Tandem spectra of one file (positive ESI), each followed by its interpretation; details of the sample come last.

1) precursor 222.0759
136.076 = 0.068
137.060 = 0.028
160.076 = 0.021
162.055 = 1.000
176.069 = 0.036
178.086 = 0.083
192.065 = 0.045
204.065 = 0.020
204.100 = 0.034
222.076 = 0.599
C11H12NO4+; most likely C11H11NO4 as [M+H]+. No structure assigned. Confidence 0.72. It comes off at 3.2 min.
Assigned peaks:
  136.076 C8H10NO+ (loss of C3H2O3)
  162.055 C9H8NO2+ (loss of C2H4O2)
  178.086 C10H12NO2+ (loss of CO2)
  192.065 C10H10NO3+ (loss of CH2O)
  222.076 C11H12NO4+ (precursor)

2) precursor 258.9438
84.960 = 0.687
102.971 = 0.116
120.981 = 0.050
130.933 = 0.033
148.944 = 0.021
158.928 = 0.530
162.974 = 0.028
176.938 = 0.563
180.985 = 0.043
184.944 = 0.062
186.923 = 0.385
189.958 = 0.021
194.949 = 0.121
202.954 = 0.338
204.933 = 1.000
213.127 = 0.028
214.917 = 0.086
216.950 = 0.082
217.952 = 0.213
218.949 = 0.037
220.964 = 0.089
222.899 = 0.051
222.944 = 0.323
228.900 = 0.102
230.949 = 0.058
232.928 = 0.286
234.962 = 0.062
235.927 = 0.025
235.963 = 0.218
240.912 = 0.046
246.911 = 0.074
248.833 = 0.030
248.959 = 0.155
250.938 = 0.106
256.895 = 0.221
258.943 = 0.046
Reads as inorganic or metal-containing ion. Confidence 0.80. It comes off at 0.7 min.

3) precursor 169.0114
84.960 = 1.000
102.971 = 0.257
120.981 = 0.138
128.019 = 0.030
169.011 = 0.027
Reads as inorganic or metal-containing ion. Confidence 0.80. It comes off at 0.7 min.

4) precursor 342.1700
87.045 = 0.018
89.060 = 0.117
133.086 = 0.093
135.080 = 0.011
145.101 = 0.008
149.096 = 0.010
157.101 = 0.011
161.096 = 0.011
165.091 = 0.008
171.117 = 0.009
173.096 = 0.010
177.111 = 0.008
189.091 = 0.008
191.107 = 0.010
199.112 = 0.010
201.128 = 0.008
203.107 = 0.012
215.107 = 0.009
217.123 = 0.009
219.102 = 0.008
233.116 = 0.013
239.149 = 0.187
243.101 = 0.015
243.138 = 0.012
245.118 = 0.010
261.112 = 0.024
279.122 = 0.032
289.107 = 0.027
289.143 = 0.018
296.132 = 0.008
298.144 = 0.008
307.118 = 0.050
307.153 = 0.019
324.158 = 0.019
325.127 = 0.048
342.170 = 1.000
The ion is C20H24NO4+. It comes off at 3.7 min.

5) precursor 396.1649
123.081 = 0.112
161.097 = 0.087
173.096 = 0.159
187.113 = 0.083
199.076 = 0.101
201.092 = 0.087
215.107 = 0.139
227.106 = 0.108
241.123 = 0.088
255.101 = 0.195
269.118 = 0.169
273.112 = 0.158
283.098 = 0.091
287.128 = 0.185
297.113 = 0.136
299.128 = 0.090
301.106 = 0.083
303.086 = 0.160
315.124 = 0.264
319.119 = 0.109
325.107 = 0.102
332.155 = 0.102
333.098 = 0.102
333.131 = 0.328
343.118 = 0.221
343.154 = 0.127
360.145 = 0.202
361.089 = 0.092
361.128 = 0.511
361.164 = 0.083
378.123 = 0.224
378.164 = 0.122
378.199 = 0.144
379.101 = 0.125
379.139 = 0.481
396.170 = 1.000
Mass differences fit NH3 to 379.139, H2O + NH3 to 361.128, 2 H2O to 360.145. By mass alone: 173.096 C12H13O+, 123.081 C8H11O+. Formula: undetermined. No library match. It comes off at 3.0 min.

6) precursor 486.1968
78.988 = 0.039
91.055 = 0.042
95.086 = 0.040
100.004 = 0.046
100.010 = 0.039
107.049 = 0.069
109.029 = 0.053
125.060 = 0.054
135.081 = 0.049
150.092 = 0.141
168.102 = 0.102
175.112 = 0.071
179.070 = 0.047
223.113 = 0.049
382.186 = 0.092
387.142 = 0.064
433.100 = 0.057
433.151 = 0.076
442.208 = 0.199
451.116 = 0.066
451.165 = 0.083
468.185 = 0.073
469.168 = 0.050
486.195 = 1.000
Mass differences fit CO2 to 442.208. Tentative formulas, best first: C22H32NO11+, score 0.86. Assuming C22H32NO11+: main product ions: 442.208 C21H32NO9+, 433.151 C22H25O9+, 382.186 C19H28NO7+, 223.113 C16H15O+, 179.070 C10H11O3+, 175.112 C12H15O+, 168.102 C9H14NO2+, 150.092 C9H12NO+, 125.060 C7H9O2+, 109.029 C6H5O2+, 107.049 C7H7O+, 100.004 C3H2NO3+, 95.086 C7H11+, 91.055 C7H7+. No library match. It comes off at 3.1 min.

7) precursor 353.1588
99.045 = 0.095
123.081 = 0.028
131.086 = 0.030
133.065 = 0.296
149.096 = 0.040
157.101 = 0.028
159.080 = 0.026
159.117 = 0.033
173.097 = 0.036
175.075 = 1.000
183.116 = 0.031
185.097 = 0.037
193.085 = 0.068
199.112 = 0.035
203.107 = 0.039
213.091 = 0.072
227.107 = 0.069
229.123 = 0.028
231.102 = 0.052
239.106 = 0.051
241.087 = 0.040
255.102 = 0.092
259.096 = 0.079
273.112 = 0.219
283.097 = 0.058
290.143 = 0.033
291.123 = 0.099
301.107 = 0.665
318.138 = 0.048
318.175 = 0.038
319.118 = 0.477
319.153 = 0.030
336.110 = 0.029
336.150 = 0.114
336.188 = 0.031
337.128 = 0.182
Ion formula probably C18H25O7+. Confidence 0.63. It comes off at 3.3 min.
Assigned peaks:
  99.045 C5H7O2+
  133.065 C9H9O+
  175.075 C11H11O2+
  227.107 C15H15O2+
  231.102 C14H15O3+
  239.106 C16H15O2+
  241.087 C15H13O3+
  255.102 C16H15O3+ (loss of C2H10O4)
  259.096 C15H15O4+ (loss of C3H10O3)
  273.112 C16H17O4+ (loss of C2H8O3)
  283.097 C17H15O4+ (loss of CH10O3)
  291.123 C16H19O5+ (loss of C2H6O2)
  301.107 C17H17O5+ (loss of CH8O2)
  319.118 C17H19O6+ (loss of CH6O)

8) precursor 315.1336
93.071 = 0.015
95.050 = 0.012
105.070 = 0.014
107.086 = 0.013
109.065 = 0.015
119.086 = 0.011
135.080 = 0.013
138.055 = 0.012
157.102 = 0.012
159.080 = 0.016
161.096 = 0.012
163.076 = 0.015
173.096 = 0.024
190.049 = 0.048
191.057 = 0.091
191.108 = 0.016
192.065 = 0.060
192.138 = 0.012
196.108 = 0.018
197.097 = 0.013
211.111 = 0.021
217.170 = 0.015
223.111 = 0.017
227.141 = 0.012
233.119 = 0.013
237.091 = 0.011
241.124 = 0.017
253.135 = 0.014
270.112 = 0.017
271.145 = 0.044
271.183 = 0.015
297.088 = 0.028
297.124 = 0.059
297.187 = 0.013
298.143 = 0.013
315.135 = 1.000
Ion formula probably C17H19N2O4+. Confidence 0.70. It comes off at 3.2 min.
Assigned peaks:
  93.071 C7H9+
  95.050 C6H7O+
  105.070 C8H9+
  107.086 C8H11+
  109.065 C7H9O+
  119.086 C9H11+
  138.055 C7H8NO2+
  157.102 C12H13+
  159.080 C11H11O+
  161.096 C11H13O+
  163.076 C10H11O2+
  173.096 C12H13O+
  190.049 C10H8NO3+
  191.057 C10H9NO3+•
  197.097 C14H13O+
  211.111 C15H15O+
  233.119 C14H17O3+ (loss of C3H2N2O)
  237.091 C16H13O2+ (loss of CH6N2O2)
  253.135 C16H17N2O+ (loss of CH2O3)
  270.112 C16H16NO3+ (loss of CH3NO)
  271.145 C16H19N2O2+ (loss of CO2)
  297.124 C17H17N2O3+ (loss of H2O)
  315.135 C17H19N2O4+ (precursor)

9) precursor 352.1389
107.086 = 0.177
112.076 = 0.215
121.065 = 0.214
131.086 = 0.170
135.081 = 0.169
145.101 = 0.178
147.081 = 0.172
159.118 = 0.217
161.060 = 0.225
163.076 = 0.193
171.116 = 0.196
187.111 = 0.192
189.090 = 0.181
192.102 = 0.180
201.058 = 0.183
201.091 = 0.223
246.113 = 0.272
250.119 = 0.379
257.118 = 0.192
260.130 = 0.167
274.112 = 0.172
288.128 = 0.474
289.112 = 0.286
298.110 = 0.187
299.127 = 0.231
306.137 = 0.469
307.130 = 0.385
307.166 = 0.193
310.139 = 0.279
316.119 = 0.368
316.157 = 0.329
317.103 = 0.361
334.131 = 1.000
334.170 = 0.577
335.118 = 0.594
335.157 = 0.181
Mass differences fit H2O + NH3 to 317.103, 2 H2O to 316.119. By mass alone: 159.118 C12H15+, 131.086 C10H11+, 121.065 C8H9O+, 112.076 C6H10NO+, 107.086 C8H11+. Formula: undetermined. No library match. It comes off at 3.1 min.

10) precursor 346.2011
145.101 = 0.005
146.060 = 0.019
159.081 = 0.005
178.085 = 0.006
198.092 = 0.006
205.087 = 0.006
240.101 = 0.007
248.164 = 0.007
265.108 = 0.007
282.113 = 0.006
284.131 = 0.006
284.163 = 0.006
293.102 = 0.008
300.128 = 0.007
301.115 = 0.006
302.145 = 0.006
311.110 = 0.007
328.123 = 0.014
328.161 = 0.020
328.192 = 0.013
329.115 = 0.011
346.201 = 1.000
Ion formula probably C20H28NO4+. It comes off at 2.8 min.

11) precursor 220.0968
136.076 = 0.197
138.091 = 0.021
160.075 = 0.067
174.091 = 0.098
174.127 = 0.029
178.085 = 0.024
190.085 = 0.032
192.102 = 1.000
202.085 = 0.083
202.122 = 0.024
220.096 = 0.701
Mass differences fit CO to 192.102. Tentative formulas, best first: C12H14NO3+, score 0.94. The first would be C12H13NO3 as [M+H]+. Assuming C12H14NO3+: main product ions: 192.102 C11H14NO2+, 174.091 C11H12NO+, 160.075 C10H10NO+, 136.076 C8H10NO+. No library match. It comes off at 2.5 min.

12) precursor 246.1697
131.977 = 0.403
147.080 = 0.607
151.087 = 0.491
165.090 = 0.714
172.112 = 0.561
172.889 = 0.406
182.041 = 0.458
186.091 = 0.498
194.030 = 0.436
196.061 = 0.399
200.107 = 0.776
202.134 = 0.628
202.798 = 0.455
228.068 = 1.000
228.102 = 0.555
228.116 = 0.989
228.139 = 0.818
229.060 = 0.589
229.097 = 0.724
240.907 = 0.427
Ion formula probably C12H24NO4+. It comes off at 2.6 min.

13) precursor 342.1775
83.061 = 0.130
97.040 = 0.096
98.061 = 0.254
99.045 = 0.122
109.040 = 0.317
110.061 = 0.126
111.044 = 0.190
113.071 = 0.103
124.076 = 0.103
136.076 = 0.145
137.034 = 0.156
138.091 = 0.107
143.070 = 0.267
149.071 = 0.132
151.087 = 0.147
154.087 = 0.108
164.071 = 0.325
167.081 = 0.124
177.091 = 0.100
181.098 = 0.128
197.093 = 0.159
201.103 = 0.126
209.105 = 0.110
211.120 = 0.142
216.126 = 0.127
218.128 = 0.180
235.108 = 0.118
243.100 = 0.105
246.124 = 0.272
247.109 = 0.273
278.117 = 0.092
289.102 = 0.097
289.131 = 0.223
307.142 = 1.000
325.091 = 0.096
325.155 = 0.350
Mass differences fit H2O + NH3 to 307.142. By mass alone: 154.087 C8H12NO2+, 151.087 C8H11N2O+, 137.034 C6H5N2O2+, 136.076 C8H10NO+, 124.076 C7H10NO+, 113.071 C5H9N2O+, 111.044 C6H7O2+, 110.061 C6H8NO+, 109.040 C5H5N2O+, 98.061 C5H8NO+, 97.040 C4H5N2O+, 83.061 C4H7N2+. Formula: undetermined. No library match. It comes off at 2.9 min.

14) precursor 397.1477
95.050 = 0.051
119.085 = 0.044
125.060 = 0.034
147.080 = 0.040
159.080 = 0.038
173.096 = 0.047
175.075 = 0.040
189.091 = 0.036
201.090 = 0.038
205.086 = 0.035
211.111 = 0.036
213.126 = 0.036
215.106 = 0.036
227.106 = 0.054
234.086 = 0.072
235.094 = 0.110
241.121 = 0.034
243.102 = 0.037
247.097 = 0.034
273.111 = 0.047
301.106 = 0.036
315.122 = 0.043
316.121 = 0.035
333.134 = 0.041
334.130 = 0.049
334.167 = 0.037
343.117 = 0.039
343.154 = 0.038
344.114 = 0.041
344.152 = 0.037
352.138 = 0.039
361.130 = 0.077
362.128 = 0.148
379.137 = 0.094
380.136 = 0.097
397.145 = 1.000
Mass differences fit 3 H2O to 343.117, CH2O2 + H2O to 333.134. By mass alone: 147.080 C10H11O+, 125.060 C7H9O2+, 119.085 C9H11+, 95.050 C6H7O+. Formula: undetermined. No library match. It comes off at 3.3 min.

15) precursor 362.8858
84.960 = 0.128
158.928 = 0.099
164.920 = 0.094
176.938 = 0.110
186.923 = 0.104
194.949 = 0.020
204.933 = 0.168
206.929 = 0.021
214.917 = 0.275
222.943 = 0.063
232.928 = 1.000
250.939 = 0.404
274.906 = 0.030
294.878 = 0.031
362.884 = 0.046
Reads as inorganic or metal-containing ion. Confidence 0.80. It comes off at 0.7 min.

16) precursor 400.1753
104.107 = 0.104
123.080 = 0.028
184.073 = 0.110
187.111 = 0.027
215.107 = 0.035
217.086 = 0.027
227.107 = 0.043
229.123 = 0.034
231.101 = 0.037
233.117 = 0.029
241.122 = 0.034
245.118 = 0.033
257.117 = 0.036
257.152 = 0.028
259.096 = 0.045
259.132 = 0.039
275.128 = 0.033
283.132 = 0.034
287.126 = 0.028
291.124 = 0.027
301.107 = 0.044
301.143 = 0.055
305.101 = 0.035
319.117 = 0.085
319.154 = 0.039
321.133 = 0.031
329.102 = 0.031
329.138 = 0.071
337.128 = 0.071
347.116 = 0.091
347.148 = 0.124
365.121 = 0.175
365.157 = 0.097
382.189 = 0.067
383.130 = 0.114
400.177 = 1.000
By mass alone: 123.080 C8H11O+, 104.107 C5H14NO+. Formula: undetermined. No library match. It comes off at 3.3 min.

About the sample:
Source given for the study: environmental samples
Acquired on: Q Exactive
Preparation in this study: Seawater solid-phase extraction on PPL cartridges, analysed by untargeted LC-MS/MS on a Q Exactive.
Extract: PPL solid-phase extraction
Material: coastal sea water DOM
Title: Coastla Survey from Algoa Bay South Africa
